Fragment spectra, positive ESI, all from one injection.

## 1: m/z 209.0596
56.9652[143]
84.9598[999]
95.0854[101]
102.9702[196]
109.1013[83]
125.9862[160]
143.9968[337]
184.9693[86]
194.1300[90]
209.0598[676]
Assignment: Formula: undetermined. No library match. Eluted at 306 s.

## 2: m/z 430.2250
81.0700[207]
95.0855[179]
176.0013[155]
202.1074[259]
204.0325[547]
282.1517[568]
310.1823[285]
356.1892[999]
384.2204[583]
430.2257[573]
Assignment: Losses from the precursor: CH2O2 to 384.2204. Ranked ion formulas (unconfirmed): C21H36NO6S+ 0.89. The first would be C21H35NO6S as [M+H]+. If C21H36NO6S+: fragments: 384.2204 C20H34NO4S+, 356.1892 C18H30NO4S+, 310.1823 C17H28NO2S+, 282.1517 C15H24NO2S+, 204.0325 C7H10NO4S+, 202.1074 C9H16NO4+, 176.0013 C5H6NO4S+, 95.0855 C7H11+, 81.0700 C6H9+. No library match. Eluted at 440 s.

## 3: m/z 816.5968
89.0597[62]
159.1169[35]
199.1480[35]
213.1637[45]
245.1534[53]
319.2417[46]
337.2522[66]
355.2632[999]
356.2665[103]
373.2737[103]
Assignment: [M+NH4]+ of C48H78O9; best candidate, uncertain: CC(CCC(=O)OC1CCC2(C)C(C1)CC(O)C1C2CC(O)C2(C)C(C(C)CCC(=O)O)CCC12)C1CCC2C3C(O)CC4CC(O)CCC4(C)C3CC(O)C12C. Eluted at 389 s.
Ranked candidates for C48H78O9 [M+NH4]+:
- 0.51 CC(CCC(=O)OC1CCC2(C)C(C1)CC(O)C1C2CC(O)C2(C)C(C(C)CCC(=O)O)CCC12)C1CCC2C3C(O)CC4CC(O)CCC4(C)C3CC(O)C12C
- 0.49 other
Fragment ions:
- 213.1637 = C16H21+
- 245.1534 = C16H21O2+
- 319.2417 = C24H31+
- 337.2522 = C24H33O+
- 355.2632 = C24H35O2+
- 373.2737 = C24H37O3+

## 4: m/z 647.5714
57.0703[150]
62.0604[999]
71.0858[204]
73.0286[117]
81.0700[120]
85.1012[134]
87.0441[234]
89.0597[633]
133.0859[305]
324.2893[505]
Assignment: A weak lead: NAE 18:2, C20H37NO2, [2M+H]+. Another ion of the same compound would help confirm this. Eluted at 415 s.
Fragment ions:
- 57.0703 = C4H9+
- 62.0604 = C2H8NO+
- 71.0858 = C5H11+
- 73.0286 = C3H5O2+
- 81.0700 = C6H9+
- 85.1012 = C6H13+
- 87.0441 = C4H7O2+
- 324.2893 = C20H38NO2+

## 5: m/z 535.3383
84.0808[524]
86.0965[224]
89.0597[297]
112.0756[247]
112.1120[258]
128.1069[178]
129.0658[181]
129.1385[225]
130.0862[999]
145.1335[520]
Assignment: The ion is C29H47N2O7+. This scan alone may not settle the call. Eluted at 240 s.
Fragment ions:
- 84.0808 = C5H10N+
- 86.0965 = C5H12N+
- 112.0756 = C6H10NO+
- 112.1120 = C7H14N+
- 128.1069 = C7H14NO+
- 129.0658 = C5H9N2O2+
- 129.1385 = C7H17N2+
- 130.0862 = C6H12NO2+
- 145.1335 = C7H17N2O+

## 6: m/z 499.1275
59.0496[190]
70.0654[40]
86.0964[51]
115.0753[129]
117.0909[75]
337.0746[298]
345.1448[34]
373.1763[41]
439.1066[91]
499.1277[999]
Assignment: Losses from the precursor: C2H4O2 to 439.1066, C6H10O5 to 337.0746. By mass alone: 117.0909 C6H13O2+, 115.0753 C6H11O2+, 86.0964 C5H12N+, 70.0654 C4H8N+, 59.0496 C3H7O+. Often a marker: 86.0964 (leucine or isoleucine immonium); isomers are possible. Ranked ion formulas (unconfirmed): C23H23N4O7S+ 0.33. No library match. Eluted at 281 s.

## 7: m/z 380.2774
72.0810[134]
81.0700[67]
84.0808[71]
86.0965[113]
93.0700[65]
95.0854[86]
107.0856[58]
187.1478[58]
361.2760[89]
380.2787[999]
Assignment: By mass alone: 107.0856 C8H11+, 95.0854 C7H11+, 93.0700 C7H9+, 86.0965 C5H12N+, 84.0808 C5H10N+, 81.0700 C6H9+, 72.0810 C4H10N+. Often a marker: 86.0965 (leucine or isoleucine immonium), 84.0808 (lysine or pipecolate immonium); isomers are possible. Formula: undetermined. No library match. Eluted at 268 s.

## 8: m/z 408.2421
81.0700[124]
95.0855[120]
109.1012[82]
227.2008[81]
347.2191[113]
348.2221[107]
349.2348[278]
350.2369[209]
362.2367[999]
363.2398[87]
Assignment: Losses from the precursor: CH2O2 to 362.2367, C2H4O2 to 348.2221. By mass alone: 109.1012 C8H13+, 95.0855 C7H11+, 81.0700 C6H9+. Formula: undetermined. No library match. Eluted at 416 s.

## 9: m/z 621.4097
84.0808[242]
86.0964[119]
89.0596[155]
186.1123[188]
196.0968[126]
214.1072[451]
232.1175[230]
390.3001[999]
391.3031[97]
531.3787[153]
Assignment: Best ion formula, uncertain: C34H57N2O8+. Eluted at 261 s.
Fragment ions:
- 84.0808 = C5H10N+
- 86.0964 = C5H12N+
- 186.1123 = C9H16NO3+
- 196.0968 = C10H14NO3+
- 214.1072 = C10H16NO4+
- 232.1175 = C10H18NO5+
- 390.3001 = C24H40NO3+
- 531.3787 = C31H51N2O5+ loss of C3H6O3

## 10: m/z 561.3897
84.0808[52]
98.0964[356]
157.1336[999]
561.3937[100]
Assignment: Ranked ion formulas (unconfirmed): C32H53N2O6+ 0.72. If C32H53N2O6+: assigned ions: 157.1336 C8H17N2O+, 98.0964 C6H12N+, 84.0808 C5H10N+. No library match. Eluted at 236 s.

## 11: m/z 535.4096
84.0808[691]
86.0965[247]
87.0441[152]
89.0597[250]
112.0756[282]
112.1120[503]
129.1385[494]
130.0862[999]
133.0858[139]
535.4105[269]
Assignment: Likely formula C31H54N2O5 ([M+H]+, ion C31H55N2O5+). Eluted at 235 s.
Fragment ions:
- 84.0808 = C5H10N+
- 86.0965 = C5H12N+
- 87.0441 = C4H7O2+
- 112.0756 = C6H10NO+
- 112.1120 = C7H14N+
- 129.1385 = C7H17N2+
- 130.0862 = C6H12NO2+
- 535.4105 = C31H55N2O5+ precursor

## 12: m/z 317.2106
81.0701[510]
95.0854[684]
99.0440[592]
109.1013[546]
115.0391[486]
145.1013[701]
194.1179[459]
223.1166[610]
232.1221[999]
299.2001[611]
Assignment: Losses from the precursor: H2O to 299.2001. By mass alone: 145.1013 C11H13+, 115.0391 C5H7O3+, 109.1013 C8H13+, 99.0440 C5H7O2+, 95.0854 C7H11+, 81.0701 C6H9+. Formula: undetermined. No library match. Eluted at 294 s.

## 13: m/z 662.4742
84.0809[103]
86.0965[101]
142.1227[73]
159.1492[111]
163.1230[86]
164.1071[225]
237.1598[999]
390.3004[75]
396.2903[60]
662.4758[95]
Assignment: By mass alone: 164.1071 C10H14NO+, 163.1230 C10H15N2+, 159.1492 C8H19N2O+, 142.1227 C8H16NO+, 86.0965 C5H12N+, 84.0809 C5H10N+. Ranked ion formulas (unconfirmed): C37H64N3O7+ 0.18. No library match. Eluted at 293 s.

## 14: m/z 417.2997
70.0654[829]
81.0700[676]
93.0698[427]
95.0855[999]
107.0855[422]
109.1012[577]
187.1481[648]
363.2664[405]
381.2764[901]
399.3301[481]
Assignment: By mass alone: 109.1012 C8H13+, 107.0855 C8H11+, 95.0855 C7H11+, 93.0698 C7H9+, 81.0700 C6H9+, 70.0654 C4H8N+. Often a marker: 70.0654 (proline immonium); isomers are possible. Formula: undetermined. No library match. Eluted at 270 s.

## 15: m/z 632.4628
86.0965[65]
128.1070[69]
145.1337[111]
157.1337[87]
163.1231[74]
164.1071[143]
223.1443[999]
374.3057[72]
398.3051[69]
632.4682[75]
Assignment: Ranked ion formulas (unconfirmed): C36H62N3O6+ 0.54. If C36H62N3O6+: main product ions: 398.3051 C26H40NO2+, 374.3057 C24H40NO2+, 223.1443 C12H19N2O2+, 164.1071 C10H14NO+, 163.1231 C10H15N2+, 157.1337 C8H17N2O+, 145.1337 C7H17N2O+, 128.1070 C7H14NO+, 86.0965 C5H12N+. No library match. Eluted at 301 s.

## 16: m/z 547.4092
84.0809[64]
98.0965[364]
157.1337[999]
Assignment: Best ion formula, uncertain: C32H55N2O5+. Eluted at 289 s.
Fragment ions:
- 84.0809 = C5H10N+
- 98.0965 = C6H12N+
- 157.1337 = C8H17N2O+

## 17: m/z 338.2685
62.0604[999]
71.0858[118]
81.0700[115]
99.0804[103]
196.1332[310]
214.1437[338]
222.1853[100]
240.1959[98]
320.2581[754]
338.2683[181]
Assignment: A weak lead: NAE 18:3;O, C20H35NO3, [M+H]+. Eluted at 235 s.
Fragment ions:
- 62.0604 = C2H8NO+
- 71.0858 = C5H11+
- 81.0700 = C6H9+
- 99.0804 = C6H11O+
- 196.1332 = C11H18NO2+
- 214.1437 = C11H20NO3+
- 222.1853 = C14H24NO+
- 240.1959 = C14H26NO2+ loss of C6H10O
- 320.2581 = C20H34NO2+ loss of H2O
- 338.2683 = C20H36NO3+ precursor

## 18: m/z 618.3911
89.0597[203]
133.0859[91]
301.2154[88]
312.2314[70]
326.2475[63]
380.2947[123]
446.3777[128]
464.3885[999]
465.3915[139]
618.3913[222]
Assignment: By mass alone: 133.0859 C6H13O3+, 89.0597 C4H9O2+. Often a marker: 89.0597 (polyethylene glycol unit); isomers are possible. Formula: undetermined. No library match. Eluted at 369 s.

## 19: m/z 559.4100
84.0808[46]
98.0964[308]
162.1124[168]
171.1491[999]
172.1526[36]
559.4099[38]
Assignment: Ranked ion formulas (unconfirmed): C33H55N2O5+ 0.69. If C33H55N2O5+: main product ions: 171.1491 C9H19N2O+, 162.1124 C7H16NO3+, 98.0964 C6H12N+, 84.0808 C5H10N+. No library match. Eluted at 265 s.

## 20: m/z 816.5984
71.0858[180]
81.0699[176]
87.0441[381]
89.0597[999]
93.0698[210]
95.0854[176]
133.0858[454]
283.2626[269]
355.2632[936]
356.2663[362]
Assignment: By mass alone: 133.0858 C6H13O3+, 95.0854 C7H11+, 93.0698 C7H9+, 89.0597 C4H9O2+, 87.0441 C4H7O2+, 81.0699 C6H9+, 71.0858 C5H11+. Often a marker: 133.0858 (polyethylene glycol unit), 89.0597 (polyethylene glycol unit); isomers are possible. Formula: undetermined. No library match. Eluted at 427 s.

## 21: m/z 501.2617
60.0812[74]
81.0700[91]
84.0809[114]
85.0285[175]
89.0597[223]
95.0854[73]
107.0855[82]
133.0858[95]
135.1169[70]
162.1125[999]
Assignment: By mass alone: 162.1125 C7H16NO3+, 135.1169 C10H15+, 133.0858 C6H13O3+, 107.0855 C8H11+, 95.0854 C7H11+, 89.0597 C4H9O2+, 85.0285 C4H5O2+, 84.0809 C5H10N+, 81.0700 C6H9+, 60.0812 C3H10N+. Often a marker: 89.0597 (polyethylene glycol unit), 85.0285 (the acylcarnitine marker); isomers are possible. Ranked ion formulas (unconfirmed): C24H41N2O7S+ 0.12. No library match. Eluted at 255 s.

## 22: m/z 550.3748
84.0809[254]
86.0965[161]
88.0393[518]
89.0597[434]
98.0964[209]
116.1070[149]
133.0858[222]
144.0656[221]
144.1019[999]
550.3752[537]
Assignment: By mass alone: 144.1019 C7H14NO2+, 144.0656 C6H10NO3+, 133.0858 C6H13O3+, 116.1070 C6H14NO+, 98.0964 C6H12N+, 89.0597 C4H9O2+, 88.0393 C3H6NO2+, 86.0965 C5H12N+, 84.0809 C5H10N+. Often a marker: 133.0858 (polyethylene glycol unit), 89.0597 (polyethylene glycol unit), 86.0965 (leucine or isoleucine immonium); isomers are possible. Ranked ion formulas (unconfirmed): C31H52NO7+ 0.24. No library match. Eluted at 246 s.

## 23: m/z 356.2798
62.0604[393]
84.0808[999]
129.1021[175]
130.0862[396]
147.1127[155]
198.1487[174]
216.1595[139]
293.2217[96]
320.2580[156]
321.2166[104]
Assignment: A weak lead: NAE 18:2;O2, C20H37NO4, [M+H]+. Eluted at 237 s.
Fragment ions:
- 62.0604 = C2H8NO+
- 84.0808 = C5H10N+
- 130.0862 = C6H12NO2+
- 198.1487 = C11H20NO2+
- 216.1595 = C11H22NO3+
- 320.2580 = C20H34NO2+ loss of 2 H2O

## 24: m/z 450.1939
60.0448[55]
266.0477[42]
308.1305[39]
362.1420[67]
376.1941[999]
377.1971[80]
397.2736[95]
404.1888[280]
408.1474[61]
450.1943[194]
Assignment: Losses from the precursor: CH2O2 to 404.1888, C2H2O3 to 376.1941. Ranked ion formulas (unconfirmed): C23H32NO6S+ 0.80. The first would be C23H31NO6S as [M+H]+. If C23H32NO6S+: fragments: 408.1474 C20H26NO6S+, 404.1888 C22H30NO4S+, 376.1941 C21H30NO3S+, 362.1420 C19H24NO4S+, 266.0477 C12H12NO4S+, 60.0448 C2H6NO+. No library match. Eluted at 331 s.

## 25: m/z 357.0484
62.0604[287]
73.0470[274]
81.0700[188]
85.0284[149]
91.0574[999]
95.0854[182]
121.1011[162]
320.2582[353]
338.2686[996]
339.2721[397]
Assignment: By mass alone: 121.1011 C9H13+, 95.0854 C7H11+, 85.0284 C4H5O2+, 81.0700 C6H9+, 62.0604 C2H8NO+. Formula: undetermined. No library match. Eluted at 329 s.

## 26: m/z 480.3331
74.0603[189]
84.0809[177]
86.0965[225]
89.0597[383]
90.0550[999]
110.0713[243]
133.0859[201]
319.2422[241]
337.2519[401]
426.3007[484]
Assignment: Likely formula C27H45NO6 ([M+H]+, ion C27H46NO6+). Class: Steroids and steroid derivatives. Eluted at 243 s.
Fragment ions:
- 74.0603 = C3H8NO+
- 84.0809 = C5H10N+
- 86.0965 = C5H12N+
- 90.0550 = C3H8NO2+
- 319.2422 = C24H31+
- 337.2519 = C24H33O+
- 426.3007 = C27H40NO3+ loss of 3 H2O

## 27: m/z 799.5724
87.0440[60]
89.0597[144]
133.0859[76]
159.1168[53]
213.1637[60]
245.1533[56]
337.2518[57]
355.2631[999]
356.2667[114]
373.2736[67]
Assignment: By mass alone: 159.1168 C12H15+, 133.0859 C6H13O3+, 89.0597 C4H9O2+, 87.0440 C4H7O2+. Formula: undetermined. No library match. Eluted at 426 s.

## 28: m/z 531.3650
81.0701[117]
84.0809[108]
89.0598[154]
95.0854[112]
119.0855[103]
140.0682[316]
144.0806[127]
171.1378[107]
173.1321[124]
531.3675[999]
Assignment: By mass alone: 173.1321 C13H17+, 171.1378 C10H19O2+, 144.0806 C10H10N+, 119.0855 C9H11+, 95.0854 C7H11+, 89.0598 C4H9O2+, 84.0809 C5H10N+, 81.0701 C6H9+. Often a marker: 89.0598 (polyethylene glycol unit), 84.0809 (lysine or pipecolate immonium); isomers are possible. Formula: undetermined. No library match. Eluted at 325 s.

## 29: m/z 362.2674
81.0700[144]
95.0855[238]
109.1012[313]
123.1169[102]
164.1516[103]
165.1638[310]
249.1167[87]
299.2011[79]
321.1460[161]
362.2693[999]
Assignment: By mass alone: 165.1638 C12H21+, 123.1169 C9H15+, 109.1012 C8H13+, 95.0855 C7H11+, 81.0700 C6H9+. Ranked ion formulas (unconfirmed): C22H36NO3+ 0.18. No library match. Eluted at 363 s.

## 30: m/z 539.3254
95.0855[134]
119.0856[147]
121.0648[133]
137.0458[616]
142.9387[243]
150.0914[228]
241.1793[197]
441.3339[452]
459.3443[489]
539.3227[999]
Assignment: By mass alone: 150.0914 C9H12NO+, 137.0458 C5H5N4O+, 121.0648 C8H9O+, 119.0856 C9H11+, 95.0855 C7H11+. Formula: undetermined. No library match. Eluted at 301 s.

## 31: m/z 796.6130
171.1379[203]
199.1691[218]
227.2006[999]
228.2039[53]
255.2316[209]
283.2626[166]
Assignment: Tentatively CCCCCCCCCCCCCCCC(=O)OCCOCCOCCOCCOCCOCCOCCOCCOCCOC(=O)CCCCCCC or a related isomer (C42H82O12, [M+NH4]+). Eluted at 563 s.
Ranked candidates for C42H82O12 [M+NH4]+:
- 0.30 CCCCCCCCCCCCCCCC(=O)OCCOCCOCCOCCOCCOCCOCCOCCOCCOC(=O)CCCCCCC
- 0.26 CCCCCCCCCCCC(=O)OCCOCCOCCOCCOCCOCCOCCOCCOCCOC(=O)CCCCCCCCCCC
- 0.04 CCCCCCCCCCCCCCCC(=O)OCCOCCOCCOCCOCCOCCOCCOCCOCCOC(=O)C(CC)CCCC
- 0.40 other
Fragment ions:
- 171.1379 = C10H19O2+
- 199.1691 = C12H23O2+
- 227.2006 = C14H27O2+
- 255.2316 = C16H31O2+
- 283.2626 = C18H35O2+

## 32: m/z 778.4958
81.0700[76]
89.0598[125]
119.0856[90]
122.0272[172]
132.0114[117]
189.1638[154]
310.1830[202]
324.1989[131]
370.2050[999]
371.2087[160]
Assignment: By mass alone: 119.0856 C9H11+, 89.0598 C4H9O2+, 81.0700 C6H9+. Formula: undetermined. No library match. Eluted at 300 s.

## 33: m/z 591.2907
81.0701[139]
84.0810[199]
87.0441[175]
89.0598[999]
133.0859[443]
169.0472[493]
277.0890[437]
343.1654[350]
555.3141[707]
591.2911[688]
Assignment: Losses from the precursor: HCl to 555.3141. By mass alone: 133.0859 C6H13O3+, 89.0598 C4H9O2+, 87.0441 C4H7O2+, 84.0810 C5H10N+, 81.0701 C6H9+. Often a marker: 133.0859 (polyethylene glycol unit), 89.0598 (polyethylene glycol unit), 84.0810 (lysine or pipecolate immonium); isomers are possible. Formula: undetermined. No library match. Eluted at 319 s.

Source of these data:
Organism: Homo sapiens
Mass spectrometer: Q Exactive
Study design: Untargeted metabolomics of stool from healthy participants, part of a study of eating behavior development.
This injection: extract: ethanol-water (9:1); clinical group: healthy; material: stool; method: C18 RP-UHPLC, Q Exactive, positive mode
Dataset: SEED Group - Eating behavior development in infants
Tags: Metabolomics
Repository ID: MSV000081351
